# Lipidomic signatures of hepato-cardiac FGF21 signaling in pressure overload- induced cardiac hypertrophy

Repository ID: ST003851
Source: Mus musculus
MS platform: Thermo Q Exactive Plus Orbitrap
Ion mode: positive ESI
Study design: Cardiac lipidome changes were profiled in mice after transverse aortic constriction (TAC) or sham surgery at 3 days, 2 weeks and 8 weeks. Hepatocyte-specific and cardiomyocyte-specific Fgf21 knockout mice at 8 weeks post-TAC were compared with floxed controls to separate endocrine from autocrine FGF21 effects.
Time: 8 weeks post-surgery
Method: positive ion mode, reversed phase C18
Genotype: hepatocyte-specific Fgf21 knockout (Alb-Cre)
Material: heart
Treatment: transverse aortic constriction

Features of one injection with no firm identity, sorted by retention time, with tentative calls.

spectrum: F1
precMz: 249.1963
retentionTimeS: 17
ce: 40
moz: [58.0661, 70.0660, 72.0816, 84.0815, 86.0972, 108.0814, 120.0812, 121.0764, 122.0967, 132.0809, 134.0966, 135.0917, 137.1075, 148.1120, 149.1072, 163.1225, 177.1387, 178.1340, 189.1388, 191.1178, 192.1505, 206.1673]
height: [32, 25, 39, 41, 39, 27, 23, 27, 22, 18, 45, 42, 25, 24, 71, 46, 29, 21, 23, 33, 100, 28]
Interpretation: Low-mass fragments fit 137.1075 C8H13N2+, 132.0809 C9H10N+, 121.0764 C7H9N2+, 108.0814 C7H10N+, 86.0972 C5H12N+, 84.0815 C5H10N+, 72.0816 C4H10N+, 70.0660 C4H8N+, 58.0661 C3H8N+. Possible markers: 86.0972 (leucine or isoleucine immonium), 84.0815 (lysine or pipecolate immonium), 70.0660 (proline immonium). The spectrum may be mixed.

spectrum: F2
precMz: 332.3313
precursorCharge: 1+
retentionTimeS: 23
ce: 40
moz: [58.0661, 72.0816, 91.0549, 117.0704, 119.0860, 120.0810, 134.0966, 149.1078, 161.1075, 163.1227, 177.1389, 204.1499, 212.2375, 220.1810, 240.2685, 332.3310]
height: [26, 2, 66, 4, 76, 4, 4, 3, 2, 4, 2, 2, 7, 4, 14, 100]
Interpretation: Formula candidates: C23H42N+, score 0.82. Assuming C23H42N+: fragment formulas: 212.2375 C14H30N+, 119.0860 C9H11+, 117.0704 C9H9+, 91.0549 C7H7+, 58.0661 C3H8N+.

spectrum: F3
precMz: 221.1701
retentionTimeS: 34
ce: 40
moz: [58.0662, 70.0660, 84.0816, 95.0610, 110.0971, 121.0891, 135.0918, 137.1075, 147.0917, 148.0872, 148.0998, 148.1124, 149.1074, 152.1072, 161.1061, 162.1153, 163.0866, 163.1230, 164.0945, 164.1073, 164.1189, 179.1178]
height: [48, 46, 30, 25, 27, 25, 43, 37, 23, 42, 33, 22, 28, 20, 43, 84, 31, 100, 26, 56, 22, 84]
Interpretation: Low-mass fragments fit 58.0662 C3H8N+. The spectrum may be mixed.

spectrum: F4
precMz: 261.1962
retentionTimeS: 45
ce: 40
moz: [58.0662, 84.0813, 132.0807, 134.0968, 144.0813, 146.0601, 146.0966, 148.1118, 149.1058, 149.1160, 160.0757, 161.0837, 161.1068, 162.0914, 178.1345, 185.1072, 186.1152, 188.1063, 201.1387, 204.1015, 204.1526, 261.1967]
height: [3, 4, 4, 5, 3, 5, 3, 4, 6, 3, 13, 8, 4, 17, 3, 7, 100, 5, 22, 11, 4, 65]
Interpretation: The ion is C16H25N2O+. Another ion of the same compound would help confirm this. The spectrum may be mixed.

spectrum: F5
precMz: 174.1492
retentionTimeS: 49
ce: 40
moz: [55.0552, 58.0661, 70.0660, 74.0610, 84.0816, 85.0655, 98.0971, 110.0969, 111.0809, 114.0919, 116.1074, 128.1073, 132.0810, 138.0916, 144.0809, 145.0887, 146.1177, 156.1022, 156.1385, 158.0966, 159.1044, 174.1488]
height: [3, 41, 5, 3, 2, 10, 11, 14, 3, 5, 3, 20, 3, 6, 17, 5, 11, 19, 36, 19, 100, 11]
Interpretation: Ion C9H20NO2+, likely [M+H]+ of C9H19NO2; structure open. The spectrum may be mixed.

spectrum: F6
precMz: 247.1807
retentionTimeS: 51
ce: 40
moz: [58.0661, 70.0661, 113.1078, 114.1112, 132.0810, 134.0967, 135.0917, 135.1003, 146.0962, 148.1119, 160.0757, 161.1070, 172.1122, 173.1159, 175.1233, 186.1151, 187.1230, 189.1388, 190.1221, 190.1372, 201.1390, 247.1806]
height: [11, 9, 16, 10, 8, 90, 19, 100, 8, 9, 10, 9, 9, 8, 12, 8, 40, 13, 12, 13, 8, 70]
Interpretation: Best ion formula, uncertain: C15H23N2O+. Another ion of the same compound would help confirm this. The spectrum may be mixed.
Peak assignments: m/z 58.0661 C3H8N+; m/z 70.0661 C4H8N+; m/z 113.1078 C6H13N2+; m/z 132.0810 C9H10N+; m/z 148.1119 C10H14N+ (C5H9NO lost); m/z 160.0757 C10H10NO+ (C5H13N lost); m/z 172.1122 C12H14N+ (C3H9NO lost); m/z 175.1233 C11H15N2+ (C4H8O lost); m/z 189.1388 C12H17N2+ (C3H6O lost); m/z 190.1372 C13H18O+•; m/z 201.1390 C13H17N2+ (C2H6O lost); m/z 247.1806 C15H23N2O+ (precursor)

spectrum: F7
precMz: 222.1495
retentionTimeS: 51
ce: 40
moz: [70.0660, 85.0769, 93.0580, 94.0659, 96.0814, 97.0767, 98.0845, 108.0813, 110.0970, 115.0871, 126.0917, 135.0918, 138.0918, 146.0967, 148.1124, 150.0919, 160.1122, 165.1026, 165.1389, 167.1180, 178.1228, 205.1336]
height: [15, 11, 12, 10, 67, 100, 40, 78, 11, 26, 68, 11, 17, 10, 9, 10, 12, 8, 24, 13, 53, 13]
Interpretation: Best ion formula, uncertain: C13H20NO2+. The call may need more than this one scan. The spectrum may be mixed.
Peak assignments: m/z 70.0660 C4H8N+; m/z 93.0580 C6H7N+•; m/z 94.0659 C6H8N+; m/z 96.0814 C6H10N+; m/z 108.0813 C7H10N+; m/z 110.0970 C7H12N+; m/z 126.0917 C7H12NO+ (C6H8O lost); m/z 138.0918 C8H12NO+ (C5H8O lost); m/z 146.0967 C10H12N+ (C3H8O2 lost); m/z 148.1124 C10H14N+ (C3H6O2 lost); m/z 150.0919 C9H12NO+ (C4H8O lost); m/z 160.1122 C11H14N+ (C2H6O2 lost); m/z 178.1228 C11H16NO+ (C2H4O lost)

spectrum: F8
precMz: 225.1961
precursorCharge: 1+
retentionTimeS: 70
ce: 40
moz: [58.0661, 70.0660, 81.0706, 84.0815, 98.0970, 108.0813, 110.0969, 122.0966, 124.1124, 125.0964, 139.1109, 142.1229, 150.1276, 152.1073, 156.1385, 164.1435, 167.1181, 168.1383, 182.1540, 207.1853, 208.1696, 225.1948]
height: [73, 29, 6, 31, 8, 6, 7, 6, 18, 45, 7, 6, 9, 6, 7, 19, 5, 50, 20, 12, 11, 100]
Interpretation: Neutral losses: NH3 to 208.1696, H2O to 207.1853. Low-mass fragments fit 124.1124 C8H14N+, 110.0969 C7H12N+, 108.0813 C7H10N+, 98.0970 C6H12N+, 84.0815 C5H10N+, 81.0706 C6H9+, 70.0660 C4H8N+, 58.0661 C3H8N+. Possible markers: 84.0815 (lysine or pipecolate immonium), 70.0660 (proline immonium).

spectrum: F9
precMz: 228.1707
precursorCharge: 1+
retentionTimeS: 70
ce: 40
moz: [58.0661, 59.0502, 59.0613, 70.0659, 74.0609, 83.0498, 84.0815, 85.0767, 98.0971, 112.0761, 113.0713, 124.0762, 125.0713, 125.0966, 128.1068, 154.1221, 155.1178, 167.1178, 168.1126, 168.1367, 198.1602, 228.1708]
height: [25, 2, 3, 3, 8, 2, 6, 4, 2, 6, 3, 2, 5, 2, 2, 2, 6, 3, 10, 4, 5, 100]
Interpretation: Best ion formula, uncertain: C11H22N3O2+. Another ion of the same compound would help confirm this.
Peak assignments: m/z 58.0661 C3H8N+; m/z 59.0502 C3H7O+; m/z 59.0613 C2H7N2+; m/z 70.0659 C4H8N+; m/z 74.0609 C3H8NO+; m/z 83.0498 C5H7O+; m/z 84.0815 C5H10N+; m/z 85.0767 C4H9N2+; m/z 98.0971 C6H12N+; m/z 112.0761 C6H10NO+; m/z 113.0713 C5H9N2O+; m/z 124.0762 C7H10NO+; m/z 125.0713 C6H9N2O+; m/z 125.0966 C8H13O+; m/z 128.1068 C7H14NO+; m/z 155.1178 C8H15N2O+ (C3H7NO lost); m/z 167.1178 C9H15N2O+ (C2H7NO lost); m/z 228.1708 C11H22N3O2+ (precursor)

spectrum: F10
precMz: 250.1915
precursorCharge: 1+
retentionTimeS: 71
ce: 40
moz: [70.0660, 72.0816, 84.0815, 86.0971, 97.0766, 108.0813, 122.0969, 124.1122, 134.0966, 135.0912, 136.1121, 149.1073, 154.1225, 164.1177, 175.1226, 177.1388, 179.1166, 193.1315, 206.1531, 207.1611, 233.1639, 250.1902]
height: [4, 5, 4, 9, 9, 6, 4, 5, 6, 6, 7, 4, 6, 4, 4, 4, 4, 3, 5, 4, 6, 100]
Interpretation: Low-mass fragments fit 124.1122 C8H14N+, 108.0813 C7H10N+, 97.0766 C5H9N2+, 86.0971 C5H12N+, 84.0815 C5H10N+, 72.0816 C4H10N+, 70.0660 C4H8N+. Possible markers: 86.0971 (leucine or isoleucine immonium), 84.0815 (lysine or pipecolate immonium), 70.0660 (proline immonium).

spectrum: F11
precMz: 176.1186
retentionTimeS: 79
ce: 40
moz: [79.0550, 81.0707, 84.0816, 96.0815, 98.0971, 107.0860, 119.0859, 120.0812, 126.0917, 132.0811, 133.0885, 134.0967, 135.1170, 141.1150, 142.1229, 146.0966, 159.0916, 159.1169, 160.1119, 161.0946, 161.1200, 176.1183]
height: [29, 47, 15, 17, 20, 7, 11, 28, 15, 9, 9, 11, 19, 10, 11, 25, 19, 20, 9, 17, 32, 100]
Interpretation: Neutral losses: NH3 to 159.0916. Low-mass fragments fit 146.0966 C10H12N+, 135.1170 C10H15+, 132.0811 C9H10N+, 119.0859 C9H11+, 107.0860 C8H11+, 96.0815 C6H10N+, 81.0707 C6H9+, 79.0550 C6H7+. The spectrum may be mixed.

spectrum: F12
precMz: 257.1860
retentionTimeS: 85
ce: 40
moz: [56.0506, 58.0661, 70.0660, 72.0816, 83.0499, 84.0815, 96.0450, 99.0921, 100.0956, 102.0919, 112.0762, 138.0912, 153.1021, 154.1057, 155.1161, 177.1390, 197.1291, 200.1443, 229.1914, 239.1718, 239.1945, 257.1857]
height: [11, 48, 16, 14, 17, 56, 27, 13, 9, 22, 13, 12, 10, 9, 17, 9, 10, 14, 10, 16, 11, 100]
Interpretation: Formula candidates: C13H25N2O3+, score 0.88. The first would be C13H24N2O3 as [M+H]+. Assuming C13H25N2O3+: fragment formulas: 229.1914 C12H25N2O2+, 197.1291 C10H17N2O2+, 177.1390 C11H17N2+, 138.0912 C8H12NO+, 112.0762 C6H10NO+, 102.0919 C5H12NO+, 99.0921 C5H11N2+, 96.0450 C5H6NO+, 84.0815 C5H10N+, 83.0499 C5H7O+, 72.0816 C4H10N+, 70.0660 C4H8N+, 58.0661 C3H8N+, 56.0506 C3H6N+. The spectrum may be mixed.

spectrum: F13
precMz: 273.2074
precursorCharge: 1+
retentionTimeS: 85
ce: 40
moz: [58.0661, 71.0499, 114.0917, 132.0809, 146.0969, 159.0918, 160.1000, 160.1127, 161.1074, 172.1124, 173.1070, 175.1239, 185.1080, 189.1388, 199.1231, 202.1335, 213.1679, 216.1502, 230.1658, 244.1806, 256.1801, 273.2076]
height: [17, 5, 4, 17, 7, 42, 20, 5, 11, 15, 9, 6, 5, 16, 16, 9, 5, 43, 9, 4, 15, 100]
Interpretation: Low-mass fragments fit 172.1124 C12H14N+, 160.1127 C11H14N+, 146.0969 C10H12N+, 132.0809 C9H10N+, 71.0499 C4H7O+, 58.0661 C3H8N+.

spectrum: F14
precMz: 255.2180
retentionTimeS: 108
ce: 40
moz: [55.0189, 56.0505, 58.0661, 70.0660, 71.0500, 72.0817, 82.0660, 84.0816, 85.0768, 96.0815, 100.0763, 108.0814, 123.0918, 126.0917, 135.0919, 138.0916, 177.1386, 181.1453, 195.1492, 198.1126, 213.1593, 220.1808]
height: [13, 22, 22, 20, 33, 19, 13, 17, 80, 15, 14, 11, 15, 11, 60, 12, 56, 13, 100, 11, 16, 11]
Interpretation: Low-mass fragments fit 123.0918 C7H11N2+, 108.0814 C7H10N+, 100.0763 C5H10NO+, 96.0815 C6H10N+, 85.0768 C4H9N2+, 84.0816 C5H10N+, 82.0660 C5H8N+, 72.0817 C4H10N+, 70.0660 C4H8N+, 58.0661 C3H8N+, 56.0505 C3H6N+. Possible markers: 84.0816 (lysine or pipecolate immonium), 70.0660 (proline immonium). The spectrum may be mixed.

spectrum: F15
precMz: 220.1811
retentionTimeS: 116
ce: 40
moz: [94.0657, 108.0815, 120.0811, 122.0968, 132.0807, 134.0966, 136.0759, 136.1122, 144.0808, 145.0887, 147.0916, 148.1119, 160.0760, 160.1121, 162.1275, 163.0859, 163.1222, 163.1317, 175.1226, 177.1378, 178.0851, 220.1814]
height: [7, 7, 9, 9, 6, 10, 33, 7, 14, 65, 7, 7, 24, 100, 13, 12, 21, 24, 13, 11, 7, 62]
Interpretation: The ion is C13H22N3+. Another ion of the same compound would help confirm this. The spectrum may be mixed.

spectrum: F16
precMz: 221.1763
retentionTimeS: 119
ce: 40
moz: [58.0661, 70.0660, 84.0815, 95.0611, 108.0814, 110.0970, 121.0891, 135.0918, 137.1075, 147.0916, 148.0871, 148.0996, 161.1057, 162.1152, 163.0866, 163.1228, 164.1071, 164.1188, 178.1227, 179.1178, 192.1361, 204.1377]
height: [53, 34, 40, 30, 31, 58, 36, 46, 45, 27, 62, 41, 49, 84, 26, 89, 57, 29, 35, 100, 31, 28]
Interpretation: The ion is C12H21N4+. Another ion of the same compound would help confirm this. The spectrum may be mixed.
Peak assignments: m/z 58.0661 C3H8N+; m/z 70.0660 C4H8N+; m/z 84.0815 C5H10N+; m/z 95.0611 C5H7N2+; m/z 108.0814 C7H10N+; m/z 110.0970 C7H12N+; m/z 121.0891 C8H11N+•; m/z 137.1075 C8H13N2+ (C4H8N2 lost); m/z 147.0916 C9H11N2+ (C3H10N2 lost); m/z 148.0871 C8H10N3+ (C4H11N lost); m/z 148.0996 C9H12N2+•; m/z 162.1152 C10H14N2+•; m/z 164.1071 C8H12N4+•; m/z 164.1188 C9H14N3+ (C3H7N lost); m/z 178.1227 C9H14N4+•

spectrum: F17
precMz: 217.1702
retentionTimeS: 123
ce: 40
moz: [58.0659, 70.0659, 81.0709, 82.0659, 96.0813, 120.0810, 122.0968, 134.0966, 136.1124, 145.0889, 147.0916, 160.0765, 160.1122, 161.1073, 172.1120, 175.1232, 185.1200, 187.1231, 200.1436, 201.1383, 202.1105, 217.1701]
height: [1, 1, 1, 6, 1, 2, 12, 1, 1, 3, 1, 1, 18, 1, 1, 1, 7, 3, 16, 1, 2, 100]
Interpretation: Ion C14H21N2+, likely [M+H]+ of C14H20N2; structure open.
Peak assignments: m/z 58.0659 C3H8N+; m/z 70.0659 C4H8N+; m/z 81.0709 C6H9+; m/z 82.0659 C5H8N+; m/z 96.0813 C6H10N+; m/z 136.1124 C9H14N+ (C5H7N lost); m/z 145.0889 C10H11N+•; m/z 160.1122 C11H14N+ (C3H7N lost); m/z 185.1200 C13H15N+•; m/z 187.1231 C12H15N2+ (C2H6 lost); m/z 200.1436 C14H18N+ (NH3 lost); m/z 217.1701 C14H21N2+ (precursor)

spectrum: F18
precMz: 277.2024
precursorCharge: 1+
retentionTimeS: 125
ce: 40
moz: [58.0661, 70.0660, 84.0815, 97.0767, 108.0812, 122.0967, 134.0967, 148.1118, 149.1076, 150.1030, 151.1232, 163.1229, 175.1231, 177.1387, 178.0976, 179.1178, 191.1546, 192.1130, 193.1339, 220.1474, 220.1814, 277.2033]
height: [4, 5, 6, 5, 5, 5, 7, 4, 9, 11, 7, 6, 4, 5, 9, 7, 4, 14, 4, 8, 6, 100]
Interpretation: Low-mass fragments fit 151.1232 C9H15N2+, 150.1030 C8H12N3+, 149.1076 C9H13N2+, 108.0812 C7H10N+, 97.0767 C5H9N2+, 84.0815 C5H10N+, 70.0660 C4H8N+, 58.0661 C3H8N+. Possible markers: 84.0815 (lysine or pipecolate immonium), 70.0660 (proline immonium). The spectrum may be mixed.

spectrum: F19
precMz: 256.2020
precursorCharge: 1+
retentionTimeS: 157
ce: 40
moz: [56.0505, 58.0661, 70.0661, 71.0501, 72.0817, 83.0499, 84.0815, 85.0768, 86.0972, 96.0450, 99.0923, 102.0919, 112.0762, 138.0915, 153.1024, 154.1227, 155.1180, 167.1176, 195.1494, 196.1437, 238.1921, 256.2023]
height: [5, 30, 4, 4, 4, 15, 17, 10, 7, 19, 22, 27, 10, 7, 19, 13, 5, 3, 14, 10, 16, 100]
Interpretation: Neutral losses: H2O to 238.1921. Formula candidates: C13H26N3O2+, score 0.88. The first would be C13H25N3O2 as [M+H]+. Assuming C13H26N3O2+: peaks explained: 238.1921 C13H24N3O+, 195.1494 C11H19N2O+, 155.1180 C8H15N2O+, 154.1227 C9H16NO+, 153.1024 C8H13N2O+, 138.0915 C8H12NO+, 112.0762 C6H10NO+, 102.0919 C5H12NO+, 99.0923 C5H11N2+, 96.0450 C5H6NO+, 86.0972 C5H12N+, 85.0768 C4H9N2+, 84.0815 C5H10N+, 83.0499 C5H7O+, 72.0817 C4H10N+, 71.0501 C4H7O+, 70.0661 C4H8N+, 58.0661 C3H8N+, 56.0505 C3H6N+.

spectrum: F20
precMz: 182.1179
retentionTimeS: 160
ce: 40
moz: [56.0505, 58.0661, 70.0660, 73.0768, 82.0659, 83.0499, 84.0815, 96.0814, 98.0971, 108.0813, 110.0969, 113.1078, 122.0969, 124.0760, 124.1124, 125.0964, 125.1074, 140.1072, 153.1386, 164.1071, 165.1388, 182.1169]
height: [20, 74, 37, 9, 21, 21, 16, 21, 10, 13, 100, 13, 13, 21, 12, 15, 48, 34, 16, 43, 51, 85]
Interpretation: Neutral losses: H2O to 164.1071, C2H2O to 140.1072. Low-mass fragments fit 125.1074 C7H13N2+, 124.1124 C8H14N+, 113.1078 C6H13N2+, 110.0969 C7H12N+, 108.0813 C7H10N+, 98.0971 C6H12N+, 96.0814 C6H10N+, 84.0815 C5H10N+, 83.0499 C5H7O+, 82.0659 C5H8N+, 73.0768 C3H9N2+, 70.0660 C4H8N+, 58.0661 C3H8N+, 56.0505 C3H6N+. Possible markers: 84.0815 (lysine or pipecolate immonium), 70.0660 (proline immonium). The spectrum may be mixed.

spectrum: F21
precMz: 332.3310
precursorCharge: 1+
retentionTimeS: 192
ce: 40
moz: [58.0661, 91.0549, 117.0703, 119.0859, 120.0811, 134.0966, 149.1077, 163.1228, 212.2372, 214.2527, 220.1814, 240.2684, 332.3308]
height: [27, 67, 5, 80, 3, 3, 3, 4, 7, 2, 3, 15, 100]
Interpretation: Formula candidates: C23H42N+, score 0.80. Assuming C23H42N+: fragment formulas: 119.0859 C9H11+, 117.0703 C9H9+, 91.0549 C7H7+, 58.0661 C3H8N+.

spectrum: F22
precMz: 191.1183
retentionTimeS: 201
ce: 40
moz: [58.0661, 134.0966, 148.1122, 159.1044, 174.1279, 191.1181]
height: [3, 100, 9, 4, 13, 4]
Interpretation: Best ion formula, uncertain: C11H15N2O+. The spectrum may be mixed.
Peak assignments: m/z 148.1122 C10H14N+ (HNCO lost); m/z 191.1181 C11H15N2O+ (precursor)
